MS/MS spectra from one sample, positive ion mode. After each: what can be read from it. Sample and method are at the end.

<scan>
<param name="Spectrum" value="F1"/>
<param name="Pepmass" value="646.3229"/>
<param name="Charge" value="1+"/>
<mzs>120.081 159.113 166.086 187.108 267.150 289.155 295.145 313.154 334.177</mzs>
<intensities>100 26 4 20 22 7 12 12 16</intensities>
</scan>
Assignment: Best ion formula, uncertain: C35H44N5O7+. (p = 0.84). Eluted at 5.9 min.
Fragment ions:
- 334.177 C17H24N3O4+
- 313.154 C18H21N2O3+
- 295.145 C18H19N2O2+
- 289.155 C16H21N2O3+
- 267.150 C17H19N2O+
- 187.108 C8H15N2O3+
- 166.086 C9H12NO2+
- 159.113 C7H15N2O2+
- 120.081 C8H10N+

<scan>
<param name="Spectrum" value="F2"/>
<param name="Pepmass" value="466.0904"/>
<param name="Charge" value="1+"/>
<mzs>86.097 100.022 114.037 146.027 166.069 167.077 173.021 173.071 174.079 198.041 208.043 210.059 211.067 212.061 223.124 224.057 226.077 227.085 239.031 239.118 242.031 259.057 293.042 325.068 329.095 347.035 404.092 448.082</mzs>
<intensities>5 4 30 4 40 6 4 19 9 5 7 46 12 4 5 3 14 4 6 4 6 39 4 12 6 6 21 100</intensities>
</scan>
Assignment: Ranked ion formulas (unconfirmed): C19H20N3O9S+ 0.20. Eluted at 5.9 min.

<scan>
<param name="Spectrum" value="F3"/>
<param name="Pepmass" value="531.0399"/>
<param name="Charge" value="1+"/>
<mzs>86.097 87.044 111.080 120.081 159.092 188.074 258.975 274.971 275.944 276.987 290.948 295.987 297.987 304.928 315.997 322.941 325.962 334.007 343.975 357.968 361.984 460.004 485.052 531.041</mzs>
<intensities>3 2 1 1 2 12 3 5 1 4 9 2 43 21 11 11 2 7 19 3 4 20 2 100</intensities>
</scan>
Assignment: Reads as inorganic or metal-containing ion. (p = 0.80). Eluted at 5.9 min.

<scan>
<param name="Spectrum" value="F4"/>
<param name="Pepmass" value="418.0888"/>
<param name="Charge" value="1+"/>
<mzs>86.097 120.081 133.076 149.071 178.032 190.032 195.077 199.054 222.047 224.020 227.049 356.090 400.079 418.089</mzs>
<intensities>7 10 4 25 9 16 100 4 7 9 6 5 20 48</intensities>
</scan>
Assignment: Best ion formula, uncertain: C19H20N3O4S2+. (p = 0.80). Eluted at 5.9 min.
Fragment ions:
- 418.089 C19H20N3O4S2+ (precursor)
- 400.079 C19H18N3O3S2+ (H2O lost)
- 356.090 C18H18N3OS2+ (CH2O3 lost)
- 224.020 C10H10NOS2+
- 195.077 C9H11N2O3+
- 190.032 C10H8NOS+
- 178.032 C9H8NOS+
- 149.071 C8H9N2O+
- 120.081 C8H10N+
- 86.097 C5H12N+

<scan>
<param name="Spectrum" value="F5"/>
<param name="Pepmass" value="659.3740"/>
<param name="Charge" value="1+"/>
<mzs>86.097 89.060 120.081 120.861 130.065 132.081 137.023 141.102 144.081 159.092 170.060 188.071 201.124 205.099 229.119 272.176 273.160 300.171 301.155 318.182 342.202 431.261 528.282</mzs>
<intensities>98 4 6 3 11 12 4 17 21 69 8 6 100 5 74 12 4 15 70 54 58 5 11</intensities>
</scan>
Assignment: Low-mass fragments fit 159.092 C10H11N2+, 144.081 C10H10N+, 141.102 C7H13N2O+, 132.081 C9H10N+, 130.065 C9H8N+, 120.081 C8H10N+, 86.097 C5H12N+. Often a marker: 159.092 (tryptophan immonium), 86.097 (leucine or isoleucine immonium); isomers are possible. Eluted at 6.0 min.

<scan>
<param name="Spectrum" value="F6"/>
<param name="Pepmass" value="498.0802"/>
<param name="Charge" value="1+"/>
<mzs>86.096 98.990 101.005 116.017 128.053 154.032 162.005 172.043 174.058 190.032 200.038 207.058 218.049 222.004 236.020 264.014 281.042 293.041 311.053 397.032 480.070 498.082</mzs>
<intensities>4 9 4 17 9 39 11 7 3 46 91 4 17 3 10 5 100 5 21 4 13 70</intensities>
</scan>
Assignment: Ranked ion formulas (unconfirmed): C23H20N3O6S2+ 0.12. Precursor loses H2O to 480.070. Eluted at 6.0 min.

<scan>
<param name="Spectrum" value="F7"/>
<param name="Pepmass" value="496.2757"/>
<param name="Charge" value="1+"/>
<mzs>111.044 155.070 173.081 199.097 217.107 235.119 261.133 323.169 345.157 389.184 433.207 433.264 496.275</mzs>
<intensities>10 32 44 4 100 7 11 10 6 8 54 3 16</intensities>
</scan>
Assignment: Ion C22H42NO11+, likely [M+NH4]+ of C22H38O11; structure open. (p = 0.81). Eluted at 6.0 min.
Fragment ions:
- 496.275 C22H42NO11+ (precursor)
- 433.207 C20H33O10+ (C2H9NO lost)
- 323.169 C14H27O8+
- 261.133 C12H21O6+
- 235.119 C10H19O6+
- 217.107 C10H17O5+
- 173.081 C8H13O4+
- 155.070 C8H11O3+
- 111.044 C6H7O2+

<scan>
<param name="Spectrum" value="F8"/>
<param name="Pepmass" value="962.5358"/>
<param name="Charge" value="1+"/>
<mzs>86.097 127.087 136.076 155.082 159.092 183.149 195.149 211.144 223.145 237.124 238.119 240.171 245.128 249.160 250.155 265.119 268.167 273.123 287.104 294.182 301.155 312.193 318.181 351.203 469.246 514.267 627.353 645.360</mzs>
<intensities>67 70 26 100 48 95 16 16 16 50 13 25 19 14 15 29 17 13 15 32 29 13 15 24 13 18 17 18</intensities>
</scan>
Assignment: Ion C49H72N9O11+, likely [M+H]+ of C49H71N9O11; structure open. (p = 0.82). Eluted at 6.0 min.
Fragment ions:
- 318.181 C17H24N3O3+
- 301.155 C17H21N2O3+
- 294.182 C15H24N3O3+
- 273.123 C15H17N2O3+
- 268.167 C13H22N3O3+
- 250.155 C13H20N3O2+
- 249.160 C14H21N2O2+
- 245.128 C14H17N2O2+
- 240.171 C12H22N3O2+
- 238.119 C11H16N3O3+
- 237.124 C12H17N2O3+
- 223.145 C12H19N2O2+
- 211.144 C11H19N2O2+
- 195.149 C11H19N2O+
- 183.149 C10H19N2O+
- 159.092 C10H11N2+
- 155.082 C7H11N2O2+
- 136.076 C8H10NO+
- 127.087 C6H11N2O+
- 86.097 C5H12N+

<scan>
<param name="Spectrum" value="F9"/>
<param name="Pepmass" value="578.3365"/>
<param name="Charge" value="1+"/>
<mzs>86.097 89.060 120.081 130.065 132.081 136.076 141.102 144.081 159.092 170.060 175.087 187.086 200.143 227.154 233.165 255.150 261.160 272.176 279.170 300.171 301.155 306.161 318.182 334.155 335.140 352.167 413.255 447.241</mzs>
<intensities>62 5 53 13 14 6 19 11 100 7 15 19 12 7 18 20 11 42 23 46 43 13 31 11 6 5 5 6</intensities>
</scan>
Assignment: Low-mass fragments fit 159.092 C10H11N2+, 144.081 C10H10N+, 132.081 C9H10N+, 130.065 C9H8N+, 120.081 C8H10N+, 89.060 C4H9O2+, 86.097 C5H12N+. Often a marker: 159.092 (tryptophan immonium), 120.081 (phenylalanine immonium), 86.097 (leucine or isoleucine immonium); isomers are possible. Eluted at 6.0 min.

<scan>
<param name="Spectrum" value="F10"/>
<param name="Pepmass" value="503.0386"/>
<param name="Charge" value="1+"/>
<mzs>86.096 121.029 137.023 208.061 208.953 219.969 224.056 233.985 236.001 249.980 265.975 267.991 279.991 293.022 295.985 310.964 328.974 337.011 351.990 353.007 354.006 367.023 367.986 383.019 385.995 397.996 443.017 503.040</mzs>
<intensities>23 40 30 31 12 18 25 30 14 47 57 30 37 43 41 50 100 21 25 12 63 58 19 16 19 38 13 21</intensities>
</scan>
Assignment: Reads as metal adduct ion. (p = 0.63). Eluted at 6.0 min.

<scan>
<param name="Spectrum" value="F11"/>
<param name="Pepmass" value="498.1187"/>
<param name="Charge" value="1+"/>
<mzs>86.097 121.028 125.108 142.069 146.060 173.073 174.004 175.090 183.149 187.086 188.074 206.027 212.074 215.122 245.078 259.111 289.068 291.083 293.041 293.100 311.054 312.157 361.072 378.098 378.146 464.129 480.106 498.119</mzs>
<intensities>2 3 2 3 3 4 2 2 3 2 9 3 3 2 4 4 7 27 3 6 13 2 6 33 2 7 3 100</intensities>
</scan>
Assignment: Best ion formula, uncertain: C21H28N3O5S3+. This ion alone may not settle the call. (p = 0.60). Eluted at 6.1 min.
Fragment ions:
- 498.119 C21H28N3O5S3+ (precursor)
- 464.129 C21H26N3O5S2+ (H2S lost)
- 378.098 C14H24N3O3S3+
- 361.072 C14H21N2O3S3+
- 311.054 C13H15N2O3S2+
- 293.041 C13H13N2O2S2+
- 245.078 C10H17N2OS2+
- 215.122 C10H19N2OS+
- 212.074 C10H14NO2S+
- 206.027 C10H8NO2S+
- 188.074 C8H14NO2S+
- 187.086 C11H11N2O+
- 183.149 C10H19N2O+
- 175.090 C7H15N2OS+
- 174.004 C6H8NOS2+
- 146.060 C9H8NO+
- 142.069 C7H12NS+
- 125.108 C7H13N2+
- 121.028 C7H5O2+
- 86.097 C5H12N+

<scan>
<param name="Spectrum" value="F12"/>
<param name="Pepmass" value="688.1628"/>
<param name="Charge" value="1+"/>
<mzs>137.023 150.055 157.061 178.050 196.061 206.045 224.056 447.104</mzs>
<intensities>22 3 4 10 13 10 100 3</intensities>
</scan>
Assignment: [M+H]+ of C30H29N3O16, probably apo-Enterobactin, O=C(NC(COC(=O)C(COC(=O)C(CO)NC(=O)c1cccc(O)c1O)NC(=O)c1cccc(O)c1O)C(=O)O)c1cccc(O)c1O. Class: Peptidomimetics. (p = 0.72). Eluted at 6.1 min.
Chance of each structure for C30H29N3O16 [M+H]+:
- 0.72 apo-Enterobactin, O=C(NC(COC(=O)C(COC(=O)C(CO)NC(=O)c1cccc(O)c1O)NC(=O)c1cccc(O)c1O)C(=O)O)c1cccc(O)c1O
- 0.06 O=C(NC(CO)C(=O)N(C(=O)c1cccc(O)c1O)C(CO)C(=O)N(C(=O)c1cccc(O)c1O)C(CO)C(=O)O)c1cccc(O)c1O
- 0.05 O=C(NC(CO)C(=O)OCC(NC(=O)c1cccc(O)c1O)C(=O)OC(=O)C(CO)NC(=O)c1cccc(O)c1O)c1cccc(O)c1O
- 0.17 other
Fragment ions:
- 224.056 C10H10NO5+
- 206.045 C10H8NO4+
- 196.061 C9H10NO4+
- 178.050 C9H8NO3+
- 137.023 C7H5O3+

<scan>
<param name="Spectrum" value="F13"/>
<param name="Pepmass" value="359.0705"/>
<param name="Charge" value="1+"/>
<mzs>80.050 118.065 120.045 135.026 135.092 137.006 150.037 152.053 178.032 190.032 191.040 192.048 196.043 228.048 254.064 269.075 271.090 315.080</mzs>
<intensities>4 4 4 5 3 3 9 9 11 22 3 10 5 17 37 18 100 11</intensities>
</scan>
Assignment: Ranked ion formulas (unconfirmed): C17H15N2O5S+ 0.42. Precursor loses CO2 to 315.080. Eluted at 6.1 min.

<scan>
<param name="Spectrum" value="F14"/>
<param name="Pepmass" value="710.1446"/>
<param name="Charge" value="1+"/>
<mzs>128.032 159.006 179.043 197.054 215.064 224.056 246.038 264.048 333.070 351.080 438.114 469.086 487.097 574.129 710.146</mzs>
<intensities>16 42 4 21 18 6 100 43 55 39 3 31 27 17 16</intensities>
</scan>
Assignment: [M+Na]+ of C30H29N3O16, probably apo-Enterobactin, O=C(NC(COC(=O)C(COC(=O)C(CO)NC(=O)c1cccc(O)c1O)NC(=O)c1cccc(O)c1O)C(=O)O)c1cccc(O)c1O. Class: Peptidomimetics. (p = 0.74). Eluted at 6.1 min.
Chance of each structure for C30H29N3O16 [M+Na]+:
- 0.74 apo-Enterobactin, O=C(NC(COC(=O)C(COC(=O)C(CO)NC(=O)c1cccc(O)c1O)NC(=O)c1cccc(O)c1O)C(=O)O)c1cccc(O)c1O
- 0.06 O=C(NC(CO)C(=O)OCC(NC(=O)c1cccc(O)c1O)C(=O)OC(=O)C(CO)NC(=O)c1cccc(O)c1O)c1cccc(O)c1O
- 0.03 O=C(NC(CO)C(=O)N(C(=O)c1cccc(O)c1O)C(CO)C(=O)N(C(=O)c1cccc(O)c1O)C(CO)C(=O)O)c1cccc(O)c1O
- 0.17 other
Fragment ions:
- 710.146 C30H29N3NaO16+ (precursor)
- 264.048 C10H11NNaO6+
- 246.038 C10H9NNaO5+
- 224.056 C10H10NO5+
- 215.064 C6H12N2NaO5+
- 197.054 C6H10N2NaO4+
- 179.043 C6H8N2NaO3+
- 159.006 C7H4NaO3+
- 128.032 C3H7NNaO3+

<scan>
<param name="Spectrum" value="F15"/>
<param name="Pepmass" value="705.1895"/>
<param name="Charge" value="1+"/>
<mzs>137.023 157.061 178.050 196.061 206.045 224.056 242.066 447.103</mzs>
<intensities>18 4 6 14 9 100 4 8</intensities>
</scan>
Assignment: Tentatively apo-Enterobactin, O=C(NC(COC(=O)C(COC(=O)C(CO)NC(=O)c1cccc(O)c1O)NC(=O)c1cccc(O)c1O)C(=O)O)c1cccc(O)c1O (C30H29N3O16, [M+NH4]+). Class: Peptidomimetics. (p = 0.50). Eluted at 6.1 min.
Chance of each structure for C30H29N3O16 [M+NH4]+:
- 0.50 apo-Enterobactin, O=C(NC(COC(=O)C(COC(=O)C(CO)NC(=O)c1cccc(O)c1O)NC(=O)c1cccc(O)c1O)C(=O)O)c1cccc(O)c1O
- 0.04 O=C(NC(CO)C(=O)OCC(NC(=O)c1cccc(O)c1O)C(=O)OC(=O)C(CO)NC(=O)c1cccc(O)c1O)c1cccc(O)c1O
- 0.46 other
Fragment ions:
- 447.103 C20H19N2O10+
- 224.056 C10H10NO5+
- 206.045 C10H8NO4+
- 196.061 C9H10NO4+
- 178.050 C9H8NO3+
- 137.023 C7H5O3+

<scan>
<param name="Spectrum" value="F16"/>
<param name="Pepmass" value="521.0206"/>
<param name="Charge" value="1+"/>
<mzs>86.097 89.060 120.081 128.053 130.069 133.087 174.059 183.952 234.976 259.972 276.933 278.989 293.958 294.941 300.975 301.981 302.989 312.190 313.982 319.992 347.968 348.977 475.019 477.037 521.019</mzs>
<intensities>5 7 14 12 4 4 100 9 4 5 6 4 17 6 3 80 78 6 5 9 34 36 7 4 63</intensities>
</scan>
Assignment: Low-mass fragments fit 120.081 C8H10N+, 89.060 C4H9O2+, 86.097 C5H12N+. Eluted at 6.2 min.

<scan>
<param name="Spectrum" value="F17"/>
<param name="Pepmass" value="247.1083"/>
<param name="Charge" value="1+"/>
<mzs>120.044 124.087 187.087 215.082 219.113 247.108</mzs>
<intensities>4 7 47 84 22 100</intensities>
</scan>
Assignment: Ion C13H15N2O3+, likely [M+H]+ of C13H14N2O3; structure open. (p = 0.85). Eluted at 6.2 min.
Chance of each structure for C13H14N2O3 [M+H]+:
- 0.21 COC1CC2C(=O)Nc3ccccc3C(=O)N2C1
- 0.08 COC1CCN2C(=O)c3ccccc3NC(=O)C12
- 0.71 other
Fragment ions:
- 247.108 C13H15N2O3+ (precursor)
- 219.113 C12H15N2O2+ (CO lost)
- 215.082 C12H11N2O2+ (CH4O lost)
- 187.087 C11H11N2O+ (C2H4O2 lost)
- 120.044 C7H6NO+

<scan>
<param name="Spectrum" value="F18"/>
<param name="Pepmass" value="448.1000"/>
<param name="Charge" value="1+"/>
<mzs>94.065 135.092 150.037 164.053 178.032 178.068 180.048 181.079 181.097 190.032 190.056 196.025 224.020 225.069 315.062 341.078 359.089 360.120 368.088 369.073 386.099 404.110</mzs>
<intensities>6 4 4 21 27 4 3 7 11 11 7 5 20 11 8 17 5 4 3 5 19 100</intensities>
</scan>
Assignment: Ranked ion formulas (unconfirmed): C20H22N3O5S2+ 0.54. Top candidate: [M+H]+ of C20H21N3O5S2. Under C20H22N3O5S2+: fragment formulas: 404.110 C19H22N3O3S2+, 386.099 C19H20N3O2S2+, 369.073 C19H17N2O2S2+, 360.120 C18H22N3OS2+, 359.089 C18H19N2O2S2+, 341.078 C18H17N2OS2+, 315.062 C16H15N2OS2+, 224.020 C10H10NOS2+, 190.032 C10H8NOS+, 181.097 C9H13N2O2+, 181.079 C9H13N2S+, 178.032 C9H8NOS+, 164.053 C9H10NS+, 135.092 C8H11N2+, 94.065 C6H8N+. Precursor loses CO2 to 404.110. Eluted at 6.2 min.

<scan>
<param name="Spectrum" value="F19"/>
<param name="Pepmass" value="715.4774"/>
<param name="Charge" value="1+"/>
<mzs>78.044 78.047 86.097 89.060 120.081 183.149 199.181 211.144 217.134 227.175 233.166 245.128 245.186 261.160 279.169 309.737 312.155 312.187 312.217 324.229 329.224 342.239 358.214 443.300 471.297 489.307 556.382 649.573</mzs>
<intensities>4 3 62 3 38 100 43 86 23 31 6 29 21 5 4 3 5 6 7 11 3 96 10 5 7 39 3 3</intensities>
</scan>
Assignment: Low-mass fragments fit 120.081 C8H10N+, 86.097 C5H12N+. Often a marker: 120.081 (phenylalanine immonium), 86.097 (leucine or isoleucine immonium); isomers are possible. Eluted at 6.2 min.

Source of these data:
Organism: Escherichia coli
MS platform: Q Exactive
Treatment: domoic acid
Strain: Nissle
Method: chelomics
Material: culture extract
Study: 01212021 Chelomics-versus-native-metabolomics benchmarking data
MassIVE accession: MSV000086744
